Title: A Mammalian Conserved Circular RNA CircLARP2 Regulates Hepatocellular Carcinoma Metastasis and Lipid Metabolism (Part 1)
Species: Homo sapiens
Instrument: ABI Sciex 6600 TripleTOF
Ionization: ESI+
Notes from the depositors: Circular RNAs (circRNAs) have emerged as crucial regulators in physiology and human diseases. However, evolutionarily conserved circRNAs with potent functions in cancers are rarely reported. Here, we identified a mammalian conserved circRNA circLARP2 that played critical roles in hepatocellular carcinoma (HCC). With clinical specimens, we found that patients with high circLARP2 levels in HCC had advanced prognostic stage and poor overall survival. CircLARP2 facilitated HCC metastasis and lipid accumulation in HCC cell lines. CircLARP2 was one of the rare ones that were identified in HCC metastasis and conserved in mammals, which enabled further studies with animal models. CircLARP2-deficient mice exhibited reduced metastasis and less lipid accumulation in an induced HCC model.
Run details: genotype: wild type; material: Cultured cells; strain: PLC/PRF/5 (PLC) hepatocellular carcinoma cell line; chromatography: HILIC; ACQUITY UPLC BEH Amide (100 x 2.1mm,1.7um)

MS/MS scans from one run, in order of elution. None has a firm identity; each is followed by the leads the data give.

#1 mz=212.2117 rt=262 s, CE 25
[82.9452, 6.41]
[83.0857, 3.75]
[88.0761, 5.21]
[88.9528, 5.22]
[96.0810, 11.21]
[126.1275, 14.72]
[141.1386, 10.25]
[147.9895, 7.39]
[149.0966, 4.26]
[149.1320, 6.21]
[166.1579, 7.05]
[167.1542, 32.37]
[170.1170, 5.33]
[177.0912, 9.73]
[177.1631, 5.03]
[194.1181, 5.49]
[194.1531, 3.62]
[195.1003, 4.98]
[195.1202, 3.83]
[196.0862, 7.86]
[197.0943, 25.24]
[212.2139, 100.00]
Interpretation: Mass differences fit C2H7N to 167.1542. Small ions: 167.1542 C10H19N2+, 141.1386 C8H17N2+, 126.1275 C8H16N+, 96.0810 C6H10N+, 83.0857 C6H11+. The spectrum may be mixed.

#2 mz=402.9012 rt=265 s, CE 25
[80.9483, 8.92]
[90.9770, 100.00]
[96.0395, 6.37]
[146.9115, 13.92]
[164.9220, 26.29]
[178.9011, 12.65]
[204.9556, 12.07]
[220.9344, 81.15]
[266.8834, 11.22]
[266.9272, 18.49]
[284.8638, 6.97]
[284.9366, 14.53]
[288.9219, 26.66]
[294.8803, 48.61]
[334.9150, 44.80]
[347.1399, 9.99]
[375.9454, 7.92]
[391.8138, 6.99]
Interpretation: Likely inorganic or metal-containing ion.

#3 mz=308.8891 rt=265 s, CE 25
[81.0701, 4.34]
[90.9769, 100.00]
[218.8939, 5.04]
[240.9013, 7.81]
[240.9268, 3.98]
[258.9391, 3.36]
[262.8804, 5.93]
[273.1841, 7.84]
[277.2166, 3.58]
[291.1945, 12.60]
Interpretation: Likely inorganic or metal-containing ion.

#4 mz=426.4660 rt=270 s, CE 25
[90.9772, 2.90]
[161.0293, 6.75]
[202.2167, 1.98] = C12H28NO+
[212.2374, 1.88] = C14H30N+
[220.9341, 2.25]
[230.2475, 37.26] = C14H32NO+
[258.2787, 1.61] = C16H36NO+
[426.4658, 100.00] = C28H60NO+ precursor
Interpretation: Ion formula probably C28H60NO+.
Possible structures for C28H59NO [M+H]+ (probability): N-tetradecyltetradecan-1-amine oxide, CCCCCCCCCCCCCC[NH+]([O-])CCCCCCCCCCCCCC (44%); other (56%)

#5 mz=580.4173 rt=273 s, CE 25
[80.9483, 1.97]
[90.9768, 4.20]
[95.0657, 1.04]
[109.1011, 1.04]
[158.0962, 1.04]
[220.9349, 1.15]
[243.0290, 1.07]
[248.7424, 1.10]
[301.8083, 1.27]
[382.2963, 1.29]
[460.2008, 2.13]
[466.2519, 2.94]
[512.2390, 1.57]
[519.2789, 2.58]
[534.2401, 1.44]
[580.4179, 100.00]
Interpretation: Small ions: 158.0962 C11H12N+, 109.1011 C8H13+.

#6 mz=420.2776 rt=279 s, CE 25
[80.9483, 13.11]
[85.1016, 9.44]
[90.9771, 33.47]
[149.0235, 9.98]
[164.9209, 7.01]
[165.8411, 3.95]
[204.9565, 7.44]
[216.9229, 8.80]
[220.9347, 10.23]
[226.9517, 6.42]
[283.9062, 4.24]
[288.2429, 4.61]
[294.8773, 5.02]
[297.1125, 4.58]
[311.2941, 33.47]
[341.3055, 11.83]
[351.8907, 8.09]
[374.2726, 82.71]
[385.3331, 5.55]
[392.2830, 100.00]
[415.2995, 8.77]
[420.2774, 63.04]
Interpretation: Mass differences fit CO to 392.2830, CH2O2 to 374.2726. Small ions: 85.1016 C6H13+.

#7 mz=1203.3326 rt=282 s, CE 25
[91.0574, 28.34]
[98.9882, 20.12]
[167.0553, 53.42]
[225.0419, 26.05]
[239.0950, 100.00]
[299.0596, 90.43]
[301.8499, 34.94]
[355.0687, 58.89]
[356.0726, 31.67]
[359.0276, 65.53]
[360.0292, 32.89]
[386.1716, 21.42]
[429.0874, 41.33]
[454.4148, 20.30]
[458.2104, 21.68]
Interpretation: Likely siloxane background ion.

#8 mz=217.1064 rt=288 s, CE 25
[80.9482, 35.72]
[83.0494, 3.13] = C5H7O+
[85.0650, 2.44]
[89.0601, 6.06] = C4H9O2+
[90.9769, 11.89]
[95.0856, 2.62]
[101.0597, 3.40] = C5H9O2+
[111.0442, 24.44] = C6H7O2+
[119.0852, 3.18] = C9H11+ (CH6O5 lost)
[121.1008, 3.27] = C9H13+ (CH4O5 lost)
[129.0545, 10.64] = C6H9O3+ (C4H8O2 lost)
[133.1013, 5.89]
[135.1165, 2.81]
[143.0695, 4.74] = C7H11O3+ (C3H6O2 lost)
[147.1160, 3.56]
[155.0700, 67.48] = C8H11O3+ (C2H6O2 lost)
[161.1321, 3.89]
[173.0805, 59.23] = C8H13O4+ (C2H4O lost)
[175.1470, 2.50]
[199.0955, 9.05]
[200.0986, 2.87]
[217.1059, 100.00] = C10H17O5+ precursor
Interpretation: Ion C10H17O5+, likely [M+H]+ of C10H16O5; structure open.
Possible structures (probability): Lactone G (AA-DEG), O=C1CCCCC(=O)OCCOCCO1 as [M+H]+ (29%); bis(2-hydroxyethyl) hexanedioate, O=C(CCCCC(=O)OCCO)OCCO as [M+H-H2O]+ (5%); other (66%)

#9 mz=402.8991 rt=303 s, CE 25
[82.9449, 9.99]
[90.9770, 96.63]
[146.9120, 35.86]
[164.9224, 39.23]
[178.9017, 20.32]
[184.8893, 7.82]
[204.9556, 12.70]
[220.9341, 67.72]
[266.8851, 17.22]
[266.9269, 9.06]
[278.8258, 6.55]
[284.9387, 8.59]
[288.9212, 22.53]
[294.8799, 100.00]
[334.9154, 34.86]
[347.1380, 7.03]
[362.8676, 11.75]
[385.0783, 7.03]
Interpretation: Likely inorganic or metal-containing ion.

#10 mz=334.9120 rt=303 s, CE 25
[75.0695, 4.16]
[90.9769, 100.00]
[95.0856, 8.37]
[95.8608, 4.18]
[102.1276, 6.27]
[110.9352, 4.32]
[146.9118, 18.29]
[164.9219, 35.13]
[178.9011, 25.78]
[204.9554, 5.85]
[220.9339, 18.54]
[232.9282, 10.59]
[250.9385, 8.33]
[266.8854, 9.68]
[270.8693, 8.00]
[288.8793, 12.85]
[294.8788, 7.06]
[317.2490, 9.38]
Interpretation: Likely inorganic or metal-containing ion.

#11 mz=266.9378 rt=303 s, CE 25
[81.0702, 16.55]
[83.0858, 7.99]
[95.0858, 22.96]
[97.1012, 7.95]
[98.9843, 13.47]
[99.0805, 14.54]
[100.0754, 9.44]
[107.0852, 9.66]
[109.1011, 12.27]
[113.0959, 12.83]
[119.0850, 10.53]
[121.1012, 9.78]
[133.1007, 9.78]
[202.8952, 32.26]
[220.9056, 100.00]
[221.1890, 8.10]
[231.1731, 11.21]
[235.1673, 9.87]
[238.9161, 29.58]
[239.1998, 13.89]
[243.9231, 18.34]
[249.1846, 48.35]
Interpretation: No confident match or formula. The spectrum may be mixed.

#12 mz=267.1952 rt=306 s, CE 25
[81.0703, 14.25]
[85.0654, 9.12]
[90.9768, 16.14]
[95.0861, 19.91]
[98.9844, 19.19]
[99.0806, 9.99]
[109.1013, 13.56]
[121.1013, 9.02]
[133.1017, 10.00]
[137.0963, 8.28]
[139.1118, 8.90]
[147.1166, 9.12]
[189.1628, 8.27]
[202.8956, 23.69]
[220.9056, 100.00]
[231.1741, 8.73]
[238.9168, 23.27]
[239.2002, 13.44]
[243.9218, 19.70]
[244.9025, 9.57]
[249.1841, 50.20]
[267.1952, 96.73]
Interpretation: The ion is C16H27O3+. This scan alone may not settle the call.

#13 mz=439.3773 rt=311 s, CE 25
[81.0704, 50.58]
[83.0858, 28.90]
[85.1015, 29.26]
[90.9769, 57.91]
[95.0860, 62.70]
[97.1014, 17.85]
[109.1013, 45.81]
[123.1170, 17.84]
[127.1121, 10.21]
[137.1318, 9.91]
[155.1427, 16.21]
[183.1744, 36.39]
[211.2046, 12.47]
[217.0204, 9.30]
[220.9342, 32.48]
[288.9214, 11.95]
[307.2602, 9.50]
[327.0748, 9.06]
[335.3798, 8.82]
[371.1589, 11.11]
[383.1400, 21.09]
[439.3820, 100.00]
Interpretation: Small ions: 155.1427 C10H19O+, 127.1121 C8H15O+, 123.1170 C9H15+, 109.1013 C8H13+, 97.1014 C7H13+, 95.0860 C7H11+, 85.1015 C6H13+, 83.0858 C6H11+, 81.0704 C6H9+.

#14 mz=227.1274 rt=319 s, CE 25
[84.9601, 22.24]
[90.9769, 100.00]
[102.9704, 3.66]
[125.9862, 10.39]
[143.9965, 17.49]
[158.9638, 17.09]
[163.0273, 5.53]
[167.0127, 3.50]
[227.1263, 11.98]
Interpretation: Ion formula probably C12H19O4+. This ion alone may not settle the call. Some main peaks are unassigned, so the spectrum may be mixed. The spectrum may be mixed.

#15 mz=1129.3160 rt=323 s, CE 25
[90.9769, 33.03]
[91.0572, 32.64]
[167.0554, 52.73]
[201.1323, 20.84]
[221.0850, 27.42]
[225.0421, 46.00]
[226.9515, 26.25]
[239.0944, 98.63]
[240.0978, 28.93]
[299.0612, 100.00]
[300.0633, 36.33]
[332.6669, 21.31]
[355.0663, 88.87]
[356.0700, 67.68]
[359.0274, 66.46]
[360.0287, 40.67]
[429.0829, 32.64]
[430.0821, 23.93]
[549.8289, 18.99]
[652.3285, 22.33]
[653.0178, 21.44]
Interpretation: Likely siloxane background ion.
